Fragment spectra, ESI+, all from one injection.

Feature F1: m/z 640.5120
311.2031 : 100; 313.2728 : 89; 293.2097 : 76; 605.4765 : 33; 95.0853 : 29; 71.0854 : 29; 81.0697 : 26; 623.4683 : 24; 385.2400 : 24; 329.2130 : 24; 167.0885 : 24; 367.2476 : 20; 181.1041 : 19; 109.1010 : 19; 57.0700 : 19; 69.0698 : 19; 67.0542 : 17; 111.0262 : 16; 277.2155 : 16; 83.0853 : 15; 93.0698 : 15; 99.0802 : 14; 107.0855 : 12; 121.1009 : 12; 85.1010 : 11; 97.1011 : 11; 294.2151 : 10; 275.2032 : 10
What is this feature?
Composition C37H70NO7+; not identified further. This scan alone may not settle the call. Elutes at 9.9 min.
Assigned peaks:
57.0700 = C4H9+
67.0542 = C5H7+
69.0698 = C5H9+
71.0854 = C5H11+
81.0697 = C6H9+
83.0853 = C6H11+
85.1010 = C6H13+
93.0698 = C7H9+
95.0853 = C7H11+
97.1011 = C7H13+
99.0802 = C6H11O+
107.0855 = C8H11+
109.1010 = C8H13+
277.2155 = C18H29O2+
293.2097 = C18H29O3+
313.2728 = C19H37O3+
367.2476 = C21H35O5+
605.4765 = C37H65O6+ (H2O + NH3 lost)

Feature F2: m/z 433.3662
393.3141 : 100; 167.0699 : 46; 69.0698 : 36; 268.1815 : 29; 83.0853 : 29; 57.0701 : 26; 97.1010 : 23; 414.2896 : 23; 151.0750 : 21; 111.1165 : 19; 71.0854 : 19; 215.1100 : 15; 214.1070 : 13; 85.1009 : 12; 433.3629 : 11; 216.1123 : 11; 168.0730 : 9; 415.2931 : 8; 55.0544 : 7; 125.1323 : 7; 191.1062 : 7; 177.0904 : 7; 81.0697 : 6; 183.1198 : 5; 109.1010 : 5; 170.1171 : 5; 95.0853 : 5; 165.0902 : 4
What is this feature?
Tentative composition C28H49O3+. This scan alone may not settle the call. Elutes at 9.9 min.
Assigned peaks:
55.0544 = C4H7+
57.0701 = C4H9+
69.0698 = C5H9+
71.0854 = C5H11+
81.0697 = C6H9+
83.0853 = C6H11+
85.1009 = C6H13+
95.0853 = C7H11+
97.1010 = C7H13+
109.1010 = C8H13+
111.1165 = C8H15+
125.1323 = C9H17+
151.0750 = C9H11O2+
165.0902 = C10H13O2+
167.0699 = C9H11O3+
177.0904 = C11H13O2+
191.1062 = C12H15O2+
433.3629 = precursor

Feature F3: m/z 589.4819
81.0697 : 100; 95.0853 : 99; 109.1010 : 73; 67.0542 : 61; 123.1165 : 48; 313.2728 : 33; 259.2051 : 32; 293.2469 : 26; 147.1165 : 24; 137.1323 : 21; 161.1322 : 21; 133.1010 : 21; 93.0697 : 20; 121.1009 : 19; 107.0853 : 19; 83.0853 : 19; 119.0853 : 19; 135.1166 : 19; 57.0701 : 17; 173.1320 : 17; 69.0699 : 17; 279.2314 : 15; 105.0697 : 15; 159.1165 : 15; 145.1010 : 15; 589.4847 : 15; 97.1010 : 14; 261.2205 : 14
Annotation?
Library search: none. Ranked ion formulas (unconfirmed): C37H65O5+, score 0.88. Assuming C37H65O5+: fragments: 313.2728 C19H37O3+, 293.2469 C19H33O2+, 279.2314 C18H31O2+, 261.2205 C18H29O+, 259.2051 C18H27O+, 173.1320 C13H17+, 161.1322 C12H17+, 159.1165 C12H15+, 147.1165 C11H15+, 145.1010 C11H13+, 137.1323 C10H17+, 135.1166 C10H15+, 133.1010 C10H13+, 123.1165 C9H15+, 119.0853 C9H11+, 109.1010 C8H13+, 107.0853 C8H11+, 105.0697 C8H9+, 97.1010 C7H13+, 95.0853 C7H11+, 93.0697 C7H9+, 83.0853 C6H11+, 81.0697 C6H9+, 69.0699 C5H9+, 67.0542 C5H7+, 57.0701 C4H9+. Elutes at 9.9 min.

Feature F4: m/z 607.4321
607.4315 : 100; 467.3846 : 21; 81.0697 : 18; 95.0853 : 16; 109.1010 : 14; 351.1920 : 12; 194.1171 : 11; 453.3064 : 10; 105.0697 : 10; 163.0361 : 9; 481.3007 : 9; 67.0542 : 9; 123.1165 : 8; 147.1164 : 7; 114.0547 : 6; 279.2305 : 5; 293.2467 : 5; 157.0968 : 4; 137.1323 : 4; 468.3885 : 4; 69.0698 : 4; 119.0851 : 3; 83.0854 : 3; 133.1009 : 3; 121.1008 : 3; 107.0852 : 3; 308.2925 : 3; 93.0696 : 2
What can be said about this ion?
Tentative composition C37H60NaO5+. This scan alone may not settle the call. Elutes at 9.9 min.
Assigned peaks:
67.0542 = C5H7+
69.0698 = C5H9+
81.0697 = C6H9+
83.0854 = C6H11+
93.0696 = C7H9+
95.0853 = C7H11+
105.0697 = C8H9+
107.0852 = C8H11+
109.1010 = C8H13+
119.0851 = C9H11+
123.1165 = C9H15+
133.1009 = C10H13+
137.1323 = C10H17+
147.1164 = C11H15+
163.0361 = C7H8NaO3+
279.2305 = C18H31O2+
293.2467 = C19H33O2+
351.1920 = C21H28NaO3+
467.3846 = C30H52NaO2+
607.4315 = precursor

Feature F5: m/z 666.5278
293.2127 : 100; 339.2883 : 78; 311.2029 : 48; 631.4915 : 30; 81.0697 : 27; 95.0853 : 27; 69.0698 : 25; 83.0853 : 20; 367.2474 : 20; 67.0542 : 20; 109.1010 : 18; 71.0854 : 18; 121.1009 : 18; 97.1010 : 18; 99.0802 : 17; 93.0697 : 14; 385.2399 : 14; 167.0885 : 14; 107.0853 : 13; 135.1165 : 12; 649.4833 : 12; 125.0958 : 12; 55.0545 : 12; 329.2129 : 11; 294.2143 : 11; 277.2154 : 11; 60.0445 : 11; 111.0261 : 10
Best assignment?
Tentative composition C39H72NO7+. This scan alone may not settle the call. Elutes at 9.9 min.
Assigned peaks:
55.0545 = C4H7+
67.0542 = C5H7+
69.0698 = C5H9+
71.0854 = C5H11+
81.0697 = C6H9+
83.0853 = C6H11+
93.0697 = C7H9+
95.0853 = C7H11+
97.1010 = C7H13+
99.0802 = C6H11O+
107.0853 = C8H11+
109.1010 = C8H13+
125.0958 = C8H13O+
135.1165 = C10H15+
277.2154 = C18H29O2+
293.2127 = C21H27N+•
329.2129 = C24H27N+•
339.2883 = C21H39O3+
367.2474 = C21H35O5+
631.4915 = C39H67O6+ (H2O + NH3 lost)

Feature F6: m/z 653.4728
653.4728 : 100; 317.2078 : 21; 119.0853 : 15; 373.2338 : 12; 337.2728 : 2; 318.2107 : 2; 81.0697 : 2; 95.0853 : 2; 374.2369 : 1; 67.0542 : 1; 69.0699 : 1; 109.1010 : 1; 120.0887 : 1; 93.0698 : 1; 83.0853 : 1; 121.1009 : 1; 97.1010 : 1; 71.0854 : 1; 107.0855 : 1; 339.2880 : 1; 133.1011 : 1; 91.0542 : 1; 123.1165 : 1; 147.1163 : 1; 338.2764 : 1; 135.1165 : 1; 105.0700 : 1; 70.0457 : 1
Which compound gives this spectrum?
Tentative composition C39H66NaO6+. Elutes at 10.0 min.
Assigned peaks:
67.0542 = C5H7+
69.0699 = C5H9+
81.0697 = C6H9+
83.0853 = C6H11+
93.0698 = C7H9+
95.0853 = C7H11+
109.1010 = C8H13+
119.0853 = C9H11+
317.2078 = C18H30NaO3+
337.2728 = C21H37O3+
373.2338 = C21H34NaO4+
653.4728 = precursor

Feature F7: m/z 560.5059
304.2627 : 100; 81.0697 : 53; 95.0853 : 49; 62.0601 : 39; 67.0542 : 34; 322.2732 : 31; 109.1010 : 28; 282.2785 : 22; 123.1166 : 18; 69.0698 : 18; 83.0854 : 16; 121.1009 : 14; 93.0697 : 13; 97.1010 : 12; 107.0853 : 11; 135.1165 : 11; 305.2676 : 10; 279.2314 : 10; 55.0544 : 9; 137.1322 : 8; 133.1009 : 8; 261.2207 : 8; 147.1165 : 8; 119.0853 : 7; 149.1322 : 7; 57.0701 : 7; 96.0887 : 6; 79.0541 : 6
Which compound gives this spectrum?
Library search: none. Ranked ion formulas (unconfirmed): C33H70NO3S+, score 0.25. Low-mass fragments fit 149.1322 C11H17+, 147.1165 C11H15+, 137.1322 C10H17+, 135.1165 C10H15+, 133.1009 C10H13+, 123.1166 C9H15+, 119.0853 C9H11+, 109.1010 C8H13+, 107.0853 C8H11+, 97.1010 C7H13+, 95.0853 C7H11+, 93.0697 C7H9+, 83.0854 C6H11+, 81.0697 C6H9+, 79.0541 C6H7+, 69.0698 C5H9+, 67.0542 C5H7+, 62.0601 C2H8NO+, 57.0701 C4H9+, 55.0544 C4H7+. Elutes at 10.0 min.

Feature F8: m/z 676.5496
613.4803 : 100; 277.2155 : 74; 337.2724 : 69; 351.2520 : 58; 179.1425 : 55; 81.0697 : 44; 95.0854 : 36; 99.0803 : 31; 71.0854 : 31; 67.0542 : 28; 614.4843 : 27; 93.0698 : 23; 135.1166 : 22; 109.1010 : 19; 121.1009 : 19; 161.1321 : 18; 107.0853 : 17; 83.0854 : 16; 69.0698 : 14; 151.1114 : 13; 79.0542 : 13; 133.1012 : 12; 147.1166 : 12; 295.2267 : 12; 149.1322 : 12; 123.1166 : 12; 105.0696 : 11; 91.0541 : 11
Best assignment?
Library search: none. Ranked ion formulas (unconfirmed): C41H74NO6+, score 0.87. Assuming C41H74NO6+: fragments: 613.4803 C39H65O5+, 351.2520 C21H35O4+, 337.2724 C21H37O3+, 295.2267 C18H31O3+, 277.2155 C18H29O2+, 179.1425 C12H19O+, 161.1321 C12H17+, 151.1114 C10H15O+, 149.1322 C11H17+, 147.1166 C11H15+, 135.1166 C10H15+, 133.1012 C10H13+, 123.1166 C9H15+, 109.1010 C8H13+, 107.0853 C8H11+, 105.0696 C8H9+, 99.0803 C6H11O+, 95.0854 C7H11+, 93.0698 C7H9+, 91.0541 C7H7+, 83.0854 C6H11+, 81.0697 C6H9+, 79.0542 C6H7+, 71.0854 C5H11+, 69.0698 C5H9+, 67.0542 C5H7+. Elutes at 10.0 min.

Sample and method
Species: Alternaria
Instrument: Q Exactive
Method: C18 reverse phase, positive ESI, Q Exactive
Time: 3 weeks
Extract: ethyl acetate
Material: fungal culture extract
Data set: Chemical and Genetic Fungal Diversity
Keywords: LCMS, ALTERNARIA
